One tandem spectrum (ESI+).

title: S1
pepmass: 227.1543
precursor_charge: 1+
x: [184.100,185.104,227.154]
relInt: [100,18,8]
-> Likely N-Isopropyl-N-phenyl-p-phenylenediamine, CC(C)Nc1ccc(Nc2ccccc2)cc1 (C15H18N2, [M+H]+). Class: Organonitrogen compounds. A better scan would help confirm this. (p = 0.81). Elutes at 3.1 min.
Candidates for C15H18N2 [M+H]+, with the chance of each: N-Isopropyl-N-phenyl-p-phenylenediamine, CC(C)Nc1ccc(Nc2ccccc2)cc1: 0.81 | 4-N-phenyl-4-N-propan-2-ylbenzene-1,4-diamine, CC(C)N(c1ccccc1)c1ccc(N)cc1: 0.06 | none of these: 0.13
Peak assignments: 184.100 C12H12N2+• | 227.154 precursor

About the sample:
Source: Mus musculus
Mass spectrometer: Q-Exactive
Preparation in this study: Small molecules extracted from frozen mesenteric lymph nodes; analysed on a Q-Exactive mass spectrometer.
Medium: high-fat diet
Material: mesenteric lymph node
Genotype: LDLR knockout
Project: Mouse Mesenteric Lymph Node Metabolites
Accession: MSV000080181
